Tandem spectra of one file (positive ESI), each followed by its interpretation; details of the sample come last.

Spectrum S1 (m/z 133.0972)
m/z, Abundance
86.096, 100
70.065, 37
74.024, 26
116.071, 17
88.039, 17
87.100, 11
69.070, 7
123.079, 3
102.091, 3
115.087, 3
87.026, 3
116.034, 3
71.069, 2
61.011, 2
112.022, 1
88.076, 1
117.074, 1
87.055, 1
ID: Precursor loses NH3 to 116.071, C2H7N to 88.039, C3H9N to 74.024. Composition C5H13N2O2+; not identified further. Retention time: 18 s.

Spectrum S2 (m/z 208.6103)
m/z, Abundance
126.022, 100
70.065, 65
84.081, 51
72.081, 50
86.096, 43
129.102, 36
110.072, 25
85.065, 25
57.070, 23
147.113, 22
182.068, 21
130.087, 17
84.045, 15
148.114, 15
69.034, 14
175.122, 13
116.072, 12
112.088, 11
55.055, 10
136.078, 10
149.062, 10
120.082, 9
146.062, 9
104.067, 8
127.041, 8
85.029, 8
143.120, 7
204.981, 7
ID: No confident formula. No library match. Retention time: 42 s.

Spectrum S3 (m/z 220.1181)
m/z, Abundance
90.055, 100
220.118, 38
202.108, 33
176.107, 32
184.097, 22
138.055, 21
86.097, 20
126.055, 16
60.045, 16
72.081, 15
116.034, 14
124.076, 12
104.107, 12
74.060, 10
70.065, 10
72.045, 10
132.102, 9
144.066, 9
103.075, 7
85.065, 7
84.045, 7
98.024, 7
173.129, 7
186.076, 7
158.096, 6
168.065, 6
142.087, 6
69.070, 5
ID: Precursor loses H2O to 202.108, 2 H2O to 184.097, C6H10O4 to 74.060. [M+H]+ of C9H17NO5, probably pantothenic acid, CC(C)(CO)C(O)C(=O)NCCC(=O)O. Retention time: 45 s.
Possible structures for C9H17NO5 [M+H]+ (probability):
- pantothenic acid, CC(C)(CO)C(O)C(=O)NCCC(=O)O: 0.73
- CC(C)(CO)C(O)C(=O)OCCC(N)=O: 0.10
- 3-[(2,4-dihydroxy-4-methylpentanoyl)amino]propanoic acid, CC(C)(O)CC(O)C(=O)NCCC(=O)O: 0.05
- something else: 0.12

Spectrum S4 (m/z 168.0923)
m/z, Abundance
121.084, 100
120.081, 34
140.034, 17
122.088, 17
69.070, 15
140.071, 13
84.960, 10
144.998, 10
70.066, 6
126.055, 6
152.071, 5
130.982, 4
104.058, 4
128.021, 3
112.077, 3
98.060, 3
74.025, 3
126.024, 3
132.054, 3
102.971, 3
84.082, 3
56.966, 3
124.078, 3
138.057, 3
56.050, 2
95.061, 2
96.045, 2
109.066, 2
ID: No confident formula. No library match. Retention time: 46 s.

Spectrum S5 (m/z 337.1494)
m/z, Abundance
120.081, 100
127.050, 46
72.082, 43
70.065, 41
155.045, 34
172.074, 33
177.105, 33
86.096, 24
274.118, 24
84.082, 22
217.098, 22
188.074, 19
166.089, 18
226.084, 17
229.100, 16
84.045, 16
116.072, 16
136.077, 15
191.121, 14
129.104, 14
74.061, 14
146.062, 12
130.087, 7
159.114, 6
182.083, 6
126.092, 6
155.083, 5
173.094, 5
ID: C15H21N4O5+; most likely C15H20N4O5 as [M+H]+. No structure assigned. Retention time: 57 s.
Possible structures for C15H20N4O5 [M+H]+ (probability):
- Gly-Asn-Phe, NCC(=O)NC(CC(N)=O)C(=O)NC(Cc1ccccc1)C(=O)O: 0.26
- Asn-Gly-Phe, NC(=O)CC(N)C(=O)NCC(=O)NC(Cc1ccccc1)C(=O)O: 0.07
- something else: 0.67

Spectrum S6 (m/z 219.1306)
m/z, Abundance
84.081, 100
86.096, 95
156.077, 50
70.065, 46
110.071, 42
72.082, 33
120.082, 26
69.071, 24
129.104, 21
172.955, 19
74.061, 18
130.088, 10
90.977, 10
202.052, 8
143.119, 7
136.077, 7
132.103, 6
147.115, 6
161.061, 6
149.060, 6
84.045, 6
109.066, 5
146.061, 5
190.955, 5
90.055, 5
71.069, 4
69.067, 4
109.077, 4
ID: No confident formula. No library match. Retention time: 94 s.

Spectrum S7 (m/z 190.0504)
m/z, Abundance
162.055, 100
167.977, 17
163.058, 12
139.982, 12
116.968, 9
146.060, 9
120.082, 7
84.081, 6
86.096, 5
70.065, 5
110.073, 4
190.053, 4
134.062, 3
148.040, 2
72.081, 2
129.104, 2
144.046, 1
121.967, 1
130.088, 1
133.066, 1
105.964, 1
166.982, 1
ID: Precursor loses CO to 162.055. [M+H]+ of C10H7NO3, probably Kynurenic acid, O=C(O)c1cc(=O)c2ccccc2[nH]1. Likely class: Quinolines and derivatives. Retention time: 103 s.
Possible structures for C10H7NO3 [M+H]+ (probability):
- Kynurenic acid, O=C(O)c1cc(=O)c2ccccc2[nH]1: 0.75
- something else: 0.25

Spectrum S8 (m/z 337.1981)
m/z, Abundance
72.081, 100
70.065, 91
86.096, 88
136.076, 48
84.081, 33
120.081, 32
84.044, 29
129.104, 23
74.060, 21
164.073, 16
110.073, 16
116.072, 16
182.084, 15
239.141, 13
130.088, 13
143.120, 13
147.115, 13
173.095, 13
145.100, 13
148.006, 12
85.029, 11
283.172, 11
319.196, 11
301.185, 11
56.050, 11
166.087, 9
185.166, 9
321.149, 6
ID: Small ions: 120.081 C8H10N+, 86.096 C5H12N+, 85.029 C4H5O2+, 84.081 C5H10N+, 84.044 C4H6NO+, 74.060 C3H8NO+, 72.081 C4H10N+, 70.065 C4H8N+. Possible markers: 120.081 (phenylalanine immonium), 86.096 (leucine or isoleucine immonium), 84.081 (lysine or pipecolate immonium). No confident formula. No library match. Retention time: 105 s.

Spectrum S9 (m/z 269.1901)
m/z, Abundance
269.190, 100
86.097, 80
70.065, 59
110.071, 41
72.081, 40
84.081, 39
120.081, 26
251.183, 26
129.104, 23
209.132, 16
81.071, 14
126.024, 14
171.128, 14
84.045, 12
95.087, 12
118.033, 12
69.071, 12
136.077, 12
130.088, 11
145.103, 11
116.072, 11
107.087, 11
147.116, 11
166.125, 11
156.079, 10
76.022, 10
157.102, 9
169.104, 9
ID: Small ions: 157.102 C12H13+, 147.116 C11H15+, 95.087 C7H11+, 81.071 C6H9+, 69.071 C5H9+. No confident formula. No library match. Retention time: 119 s.

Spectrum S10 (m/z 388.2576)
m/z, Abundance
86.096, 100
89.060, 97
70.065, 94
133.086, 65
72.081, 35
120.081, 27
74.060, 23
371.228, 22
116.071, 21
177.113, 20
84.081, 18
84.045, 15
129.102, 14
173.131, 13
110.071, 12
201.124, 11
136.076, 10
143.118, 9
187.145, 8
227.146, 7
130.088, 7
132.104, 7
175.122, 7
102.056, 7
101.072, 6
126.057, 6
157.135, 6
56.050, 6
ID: Small ions: 120.081 C8H10N+, 116.071 C5H10NO2+, 89.060 C4H9O2+, 86.096 C5H12N+, 84.081 C5H10N+, 74.060 C3H8NO+, 72.081 C4H10N+, 70.065 C4H8N+. Possible markers: 120.081 (phenylalanine immonium), 89.060 (polyethylene glycol unit), 86.096 (leucine or isoleucine immonium). Tentative formulas, best first: C17H34N5O5+, score 0.14. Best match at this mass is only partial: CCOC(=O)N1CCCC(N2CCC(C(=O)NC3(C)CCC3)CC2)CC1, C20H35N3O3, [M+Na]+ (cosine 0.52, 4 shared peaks). Retention time: 124 s.

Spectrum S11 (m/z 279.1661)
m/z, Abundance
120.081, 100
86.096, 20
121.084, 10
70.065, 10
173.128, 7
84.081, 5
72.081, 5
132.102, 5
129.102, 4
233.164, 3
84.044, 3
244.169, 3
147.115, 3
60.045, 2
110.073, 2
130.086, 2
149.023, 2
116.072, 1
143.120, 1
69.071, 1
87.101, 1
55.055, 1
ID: Small ions: 86.096 C5H12N+, 84.081 C5H10N+, 70.065 C4H8N+. Possible markers: 86.096 (leucine or isoleucine immonium). Tentative formulas, best first: C10H23N4O5+, score 0.48. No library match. Retention time: 125 s.

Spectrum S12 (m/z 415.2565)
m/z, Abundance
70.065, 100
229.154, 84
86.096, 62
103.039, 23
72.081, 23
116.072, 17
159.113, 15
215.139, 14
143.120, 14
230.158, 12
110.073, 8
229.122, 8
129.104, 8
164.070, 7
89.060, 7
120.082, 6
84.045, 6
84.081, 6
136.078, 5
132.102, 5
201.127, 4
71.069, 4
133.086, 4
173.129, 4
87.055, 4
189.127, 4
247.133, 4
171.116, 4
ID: Small ions: 103.039 C4H7O3+, 89.060 C4H9O2+, 86.096 C5H12N+, 84.081 C5H10N+, 84.045 C4H6NO+, 72.081 C4H10N+, 70.065 C4H8N+. Possible markers: 86.096 (leucine or isoleucine immonium), 70.065 (proline immonium). No confident formula. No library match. Retention time: 128 s.

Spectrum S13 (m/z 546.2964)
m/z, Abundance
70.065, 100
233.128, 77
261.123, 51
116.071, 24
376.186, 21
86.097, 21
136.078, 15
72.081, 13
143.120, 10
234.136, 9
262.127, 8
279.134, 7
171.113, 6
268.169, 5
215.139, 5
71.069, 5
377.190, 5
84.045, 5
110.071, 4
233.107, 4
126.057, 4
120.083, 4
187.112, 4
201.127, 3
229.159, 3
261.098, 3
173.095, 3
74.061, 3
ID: C27H40N5O7+; most likely C27H39N5O7 as [M+H]+. No structure assigned. This scan alone may not settle the call. Retention time: 134 s.
Possible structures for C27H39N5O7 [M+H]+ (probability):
- CC(N)C(=O)NC(C(=O)N1CCCC1C(=O)NC(Cc1ccc(O)cc1)C(=O)N1CCCC1C(=O)O)C(C)C: 0.41
- something else: 0.59

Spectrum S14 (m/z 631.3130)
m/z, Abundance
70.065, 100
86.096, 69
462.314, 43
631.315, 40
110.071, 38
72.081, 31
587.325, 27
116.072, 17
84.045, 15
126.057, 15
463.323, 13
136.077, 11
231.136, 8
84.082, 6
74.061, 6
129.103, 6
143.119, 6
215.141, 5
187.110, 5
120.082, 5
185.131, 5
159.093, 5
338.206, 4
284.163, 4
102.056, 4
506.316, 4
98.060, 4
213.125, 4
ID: Precursor loses CO2 to 587.325. Small ions: 129.103 C6H13N2O+, 116.072 C5H10NO2+, 86.096 C5H12N+, 84.082 C5H10N+, 84.045 C4H6NO+, 74.061 C3H8NO+, 72.081 C4H10N+, 70.065 C4H8N+. Possible markers: 86.096 (leucine or isoleucine immonium), 70.065 (proline immonium). No confident formula. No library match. Retention time: 150 s.

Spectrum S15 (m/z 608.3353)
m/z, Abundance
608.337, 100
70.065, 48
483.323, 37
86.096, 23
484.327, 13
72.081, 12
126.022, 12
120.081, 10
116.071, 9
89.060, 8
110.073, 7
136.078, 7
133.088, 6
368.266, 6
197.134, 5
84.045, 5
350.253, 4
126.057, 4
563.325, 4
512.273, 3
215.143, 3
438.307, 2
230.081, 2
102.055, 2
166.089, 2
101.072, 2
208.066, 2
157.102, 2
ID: Small ions: 120.081 C8H10N+, 116.071 C5H10NO2+, 89.060 C4H9O2+, 86.096 C5H12N+, 84.045 C4H6NO+, 72.081 C4H10N+, 70.065 C4H8N+. Possible markers: 120.081 (phenylalanine immonium), 89.060 (polyethylene glycol unit), 86.096 (leucine or isoleucine immonium). No confident formula. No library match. Retention time: 157 s.

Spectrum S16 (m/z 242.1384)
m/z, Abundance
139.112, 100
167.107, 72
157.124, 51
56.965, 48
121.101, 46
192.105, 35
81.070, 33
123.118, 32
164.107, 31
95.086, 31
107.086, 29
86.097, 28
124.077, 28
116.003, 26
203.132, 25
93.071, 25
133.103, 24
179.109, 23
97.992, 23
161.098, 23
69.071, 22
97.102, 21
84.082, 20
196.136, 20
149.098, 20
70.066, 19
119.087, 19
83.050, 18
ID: Precursor loses C2H5NO2 to 167.107. C12H20NO4+; most likely C12H19NO4 as [M+H]+. No structure assigned. This scan alone may not settle the call. Retention time: 157 s.

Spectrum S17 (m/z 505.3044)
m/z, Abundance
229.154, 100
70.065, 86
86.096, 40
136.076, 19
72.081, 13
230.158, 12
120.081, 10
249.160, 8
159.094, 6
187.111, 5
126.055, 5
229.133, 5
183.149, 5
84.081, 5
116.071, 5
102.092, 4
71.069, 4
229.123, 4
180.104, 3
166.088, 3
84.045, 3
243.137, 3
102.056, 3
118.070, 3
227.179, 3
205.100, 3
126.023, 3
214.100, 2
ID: [M+H]+ of C26H40N4O6; a weak lead is CCC(C)C(NC(=O)C1CCCN1C(=O)C(NC(=O)C(N)Cc1ccc(O)cc1)C(C)CC)C(=O)O or something close to it. Retention time: 162 s.

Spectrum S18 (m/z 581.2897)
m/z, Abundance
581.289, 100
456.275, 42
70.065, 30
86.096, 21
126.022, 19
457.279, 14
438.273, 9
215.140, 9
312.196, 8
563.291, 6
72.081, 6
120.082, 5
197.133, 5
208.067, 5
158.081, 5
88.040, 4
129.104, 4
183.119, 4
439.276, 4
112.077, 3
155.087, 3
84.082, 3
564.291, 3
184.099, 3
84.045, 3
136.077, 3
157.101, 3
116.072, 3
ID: Small ions: 112.077 C6H10NO+, 88.040 C3H6NO2+, 86.096 C5H12N+, 84.082 C5H10N+, 84.045 C4H6NO+, 72.081 C4H10N+, 70.065 C4H8N+. Possible markers: 86.096 (leucine or isoleucine immonium), 70.065 (proline immonium). No confident formula. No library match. Retention time: 162 s.

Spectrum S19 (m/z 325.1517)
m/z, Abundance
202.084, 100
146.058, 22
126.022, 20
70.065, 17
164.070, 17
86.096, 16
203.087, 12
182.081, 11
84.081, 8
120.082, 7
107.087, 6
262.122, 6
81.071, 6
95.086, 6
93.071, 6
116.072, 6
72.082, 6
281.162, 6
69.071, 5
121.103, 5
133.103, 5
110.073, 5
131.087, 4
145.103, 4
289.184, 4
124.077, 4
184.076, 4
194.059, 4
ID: Tentative composition C17H22N2NaO3+. Retention time: 166 s.

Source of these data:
Species: Mus musculus
Acquired on: Q-Exactive
Preparation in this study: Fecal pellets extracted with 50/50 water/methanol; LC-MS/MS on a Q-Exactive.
Run details: time: collection 6; latitude and longitude as deposited: 32.84 N, 117.26 W; treatment: room air control; setting: On counter; material: feces; extract: 50/50 water/methanol; medium: high-fat diet; cage: 8; dose: 6 weeks; genotype: LDLR knockout
Project: Mouse Fecal Metabolites
